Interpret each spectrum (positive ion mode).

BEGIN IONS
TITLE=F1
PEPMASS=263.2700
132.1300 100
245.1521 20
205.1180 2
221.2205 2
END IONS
Tentative composition C14H35N2O2+. This scan alone may not settle the call. Some main peaks are unassigned, so the spectrum may be mixed. Retention 895 s.

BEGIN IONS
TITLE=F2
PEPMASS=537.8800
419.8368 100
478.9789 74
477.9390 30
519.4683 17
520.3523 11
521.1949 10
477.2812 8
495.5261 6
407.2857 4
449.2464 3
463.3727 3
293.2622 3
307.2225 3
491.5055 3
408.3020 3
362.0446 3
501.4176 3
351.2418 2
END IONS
Reads as inorganic or metal-containing ion. This scan alone may not settle the call. Estimated probability 0.78. Retention 899 s.

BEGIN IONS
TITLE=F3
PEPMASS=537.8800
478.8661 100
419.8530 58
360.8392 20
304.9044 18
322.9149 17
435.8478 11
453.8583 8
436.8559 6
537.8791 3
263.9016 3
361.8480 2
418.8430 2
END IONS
Reads as inorganic or metal-containing ion. Estimated probability 0.80. Retention 913 s.

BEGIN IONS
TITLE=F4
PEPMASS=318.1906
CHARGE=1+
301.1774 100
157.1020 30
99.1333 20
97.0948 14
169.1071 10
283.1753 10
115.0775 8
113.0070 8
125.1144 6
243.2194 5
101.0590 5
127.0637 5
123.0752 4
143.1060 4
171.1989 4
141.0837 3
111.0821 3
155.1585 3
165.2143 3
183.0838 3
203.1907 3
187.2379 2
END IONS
Composition C15H28NO6+; not identified further. This scan alone may not settle the call. Some main peaks are unassigned, so the spectrum may be mixed. Retention 904 s.

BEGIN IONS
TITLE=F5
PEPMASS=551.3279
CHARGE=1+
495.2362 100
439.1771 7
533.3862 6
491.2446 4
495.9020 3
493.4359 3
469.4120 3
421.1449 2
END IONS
Composition C34H48O4P+; not identified further. This scan alone may not settle the call. Some main peaks are unassigned, so the spectrum may be mixed. Retention 921 s.

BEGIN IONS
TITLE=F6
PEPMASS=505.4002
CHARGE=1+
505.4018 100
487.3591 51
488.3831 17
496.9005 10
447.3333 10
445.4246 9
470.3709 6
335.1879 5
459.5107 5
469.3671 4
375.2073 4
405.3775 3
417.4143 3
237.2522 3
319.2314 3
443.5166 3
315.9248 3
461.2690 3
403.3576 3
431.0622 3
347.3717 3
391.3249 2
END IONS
Tentative composition C30H53N2O4+. This scan alone may not settle the call. Retention 925 s.

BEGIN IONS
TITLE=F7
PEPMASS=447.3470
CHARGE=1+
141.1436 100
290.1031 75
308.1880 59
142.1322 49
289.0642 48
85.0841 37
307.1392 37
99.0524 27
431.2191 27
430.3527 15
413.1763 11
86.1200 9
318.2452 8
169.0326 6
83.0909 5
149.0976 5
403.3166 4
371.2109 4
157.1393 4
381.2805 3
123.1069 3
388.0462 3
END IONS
Tentative composition C28H47O4+. This scan alone may not settle the call. Some main peaks are unassigned, so the spectrum may be mixed. Retention 912 s.

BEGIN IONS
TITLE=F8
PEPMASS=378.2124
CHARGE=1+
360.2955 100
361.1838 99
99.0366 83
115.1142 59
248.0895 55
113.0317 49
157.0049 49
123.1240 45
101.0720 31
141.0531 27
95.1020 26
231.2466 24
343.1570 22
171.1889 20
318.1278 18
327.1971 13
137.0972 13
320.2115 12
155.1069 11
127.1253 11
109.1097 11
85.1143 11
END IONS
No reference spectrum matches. No formula scored well. Low-mass fragments fit 155.1069 C9H15O2+. Retention 911 s.

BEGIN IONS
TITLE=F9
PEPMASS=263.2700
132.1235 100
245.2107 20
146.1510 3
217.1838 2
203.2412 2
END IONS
Tentative composition C14H35N2O2+. This scan alone may not settle the call. Some main peaks are unassigned, so the spectrum may be mixed. Retention 910 s.

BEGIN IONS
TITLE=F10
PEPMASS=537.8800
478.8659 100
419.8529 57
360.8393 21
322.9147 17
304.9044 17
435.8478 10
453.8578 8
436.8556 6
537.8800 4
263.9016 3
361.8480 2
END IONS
Reads as inorganic or metal-containing ion. Estimated probability 0.80. Retention 899 s.

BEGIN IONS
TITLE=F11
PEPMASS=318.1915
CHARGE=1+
99.0439 100 C5H7O2+
97.0646 45 C6H9O+
157.0859 38 C8H13O3+
115.0753 32 C6H11O2+
101.0595 13 C5H9O2+
113.0598 12 C6H9O2+
123.0803 8 C8H11O+
95.0853 8 C7H11+
141.0908 7 C8H13O2+
276.8191 7
137.0963 6 C9H13O+
111.0442 6 C6H7O2+
294.8281 5
109.0651 5 C7H9O+
145.0495 4 C6H9O4+
169.0857 4 C9H13O3+
203.0910 4 C9H15O5+
111.0808 4 C7H11O+
109.1013 4
125.0600 4
143.0705 3
199.1331 3
END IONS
Likely formula C15H24O6 ([M+NH4]+, ion C15H28NO6+). Estimated probability 0.87. Retention 932 s.
Ranked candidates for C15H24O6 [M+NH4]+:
- CC=COC1C(C2COC(C)(C)O2)OC2OC(C)(C)OC21, p=11%
- not listed, p=89%

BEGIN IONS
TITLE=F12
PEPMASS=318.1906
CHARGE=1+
99.0438 100 C5H7O2+
97.0646 43 C6H9O+
157.0859 43 C8H13O3+
115.0754 36 C6H11O2+
101.0596 16 C5H9O2+
113.0598 11 C6H9O2+
141.0912 8 C8H13O2+
123.0803 8 C8H11O+
95.0853 8 C7H11+
276.8165 7
125.0598 7 C7H9O2+
169.0859 5 C9H13O3+
109.0640 5 C7H9O+
109.1013 5 C8H13+
111.0801 5 C7H11O+
111.0441 5 C6H7O2+
257.9960 5
145.0501 4 C6H9O4+
142.0988 4
137.0957 4 C9H13O+
127.0751 4 C7H11O2+
203.0913 4
END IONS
Likely formula C15H24O6 ([M+NH4]+, ion C15H28NO6+). Estimated probability 0.87. Retention 903 s.
Ranked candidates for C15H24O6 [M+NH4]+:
- CC=COC1C(C2COC(C)(C)O2)OC2OC(C)(C)OC21, p=11%
- not listed, p=89%

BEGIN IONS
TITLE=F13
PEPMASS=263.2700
132.1384 100 C7H18NO+
104.9922 9
245.1539 6
245.1177 3
123.0803 2
245.2271 2
137.0961 2
217.1219 2
203.1068 2
217.1592 2
END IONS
Tentative composition C14H35N2O2+. Estimated probability 0.74. Retention 929 s.

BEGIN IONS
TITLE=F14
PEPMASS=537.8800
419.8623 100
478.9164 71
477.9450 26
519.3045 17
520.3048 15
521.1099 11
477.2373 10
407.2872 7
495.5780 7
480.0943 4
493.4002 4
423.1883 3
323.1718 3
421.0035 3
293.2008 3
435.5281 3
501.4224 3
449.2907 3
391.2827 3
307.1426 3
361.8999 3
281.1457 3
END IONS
Reads as inorganic or metal-containing ion. This scan alone may not settle the call. Estimated probability 0.78. Retention 913 s.

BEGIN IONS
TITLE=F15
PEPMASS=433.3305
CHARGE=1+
149.0235 100 C8H5O3+
98.9842 10
109.1012 4 C8H13+
101.0595 4
95.0849 4
273.9450 4
307.7238 3
367.2867 3
96.1343 3
97.0228 3
94.0426 2
END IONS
Tentative composition C27H45O4+. Estimated probability 0.87. Retention 902 s.

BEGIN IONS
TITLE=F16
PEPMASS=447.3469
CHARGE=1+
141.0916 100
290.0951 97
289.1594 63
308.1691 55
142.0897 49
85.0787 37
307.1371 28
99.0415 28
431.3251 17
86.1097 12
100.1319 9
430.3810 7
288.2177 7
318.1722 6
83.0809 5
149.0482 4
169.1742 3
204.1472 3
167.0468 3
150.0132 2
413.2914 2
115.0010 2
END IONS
Tentative composition C28H47O4+. Some main peaks are unassigned, so the spectrum may be mixed. Retention 924 s.

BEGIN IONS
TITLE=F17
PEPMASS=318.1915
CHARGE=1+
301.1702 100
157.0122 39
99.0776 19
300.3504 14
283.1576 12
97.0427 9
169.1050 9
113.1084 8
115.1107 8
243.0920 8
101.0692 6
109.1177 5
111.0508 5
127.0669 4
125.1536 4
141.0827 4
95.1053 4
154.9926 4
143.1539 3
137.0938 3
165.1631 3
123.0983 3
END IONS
Tentative composition C15H28NO6+. This scan alone may not settle the call. Some main peaks are unassigned, so the spectrum may be mixed. Retention 933 s.

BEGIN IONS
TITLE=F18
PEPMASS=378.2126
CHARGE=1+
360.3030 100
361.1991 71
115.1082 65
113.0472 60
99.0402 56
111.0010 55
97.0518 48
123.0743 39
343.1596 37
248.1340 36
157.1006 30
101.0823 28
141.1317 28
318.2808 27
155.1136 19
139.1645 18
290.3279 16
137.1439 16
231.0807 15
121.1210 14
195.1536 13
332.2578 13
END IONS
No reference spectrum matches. No formula scored well. Low-mass fragments fit 157.1006 C12H13+, 101.0823 C3H9N4+. Retention 899 s.

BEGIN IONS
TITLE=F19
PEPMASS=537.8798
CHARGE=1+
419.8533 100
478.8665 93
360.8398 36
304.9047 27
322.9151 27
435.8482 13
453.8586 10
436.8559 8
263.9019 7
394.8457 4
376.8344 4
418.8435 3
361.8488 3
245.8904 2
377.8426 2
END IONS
Reads as inorganic or metal-containing ion. Estimated probability 0.80. Retention 928 s.

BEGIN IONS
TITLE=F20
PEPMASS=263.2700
132.1384 100 C7H18NO+
104.9922 8
245.1533 7
245.1172 4
245.2262 3
123.0803 3
137.0960 3
203.1066 3
217.1221 3
217.1587 2
245.1901 2
109.1013 2
END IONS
Tentative composition C14H35N2O2+. Estimated probability 0.74. Retention 909 s.

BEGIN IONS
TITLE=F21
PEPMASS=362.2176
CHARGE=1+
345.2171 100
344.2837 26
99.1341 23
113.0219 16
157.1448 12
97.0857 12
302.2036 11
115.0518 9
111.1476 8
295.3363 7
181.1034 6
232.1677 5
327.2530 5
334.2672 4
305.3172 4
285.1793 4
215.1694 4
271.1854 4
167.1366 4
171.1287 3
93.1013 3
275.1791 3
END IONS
Composition C17H32NO7+; not identified further. This scan alone may not settle the call. Retention 901 s.

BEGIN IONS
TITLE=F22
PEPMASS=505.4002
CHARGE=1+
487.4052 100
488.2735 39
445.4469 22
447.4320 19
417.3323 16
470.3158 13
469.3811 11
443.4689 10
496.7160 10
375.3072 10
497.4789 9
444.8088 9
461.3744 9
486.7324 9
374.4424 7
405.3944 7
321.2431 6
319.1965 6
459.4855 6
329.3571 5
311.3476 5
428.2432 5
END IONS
Tentative composition C30H53N2O4+. This scan alone may not settle the call. Retention 917 s.

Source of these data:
Source: Homo sapiens
Mass spectrometer: LTQ Velos ETD
Method: LC-MS/MS lipidomics positive mode
Material: blood plasma
Clinical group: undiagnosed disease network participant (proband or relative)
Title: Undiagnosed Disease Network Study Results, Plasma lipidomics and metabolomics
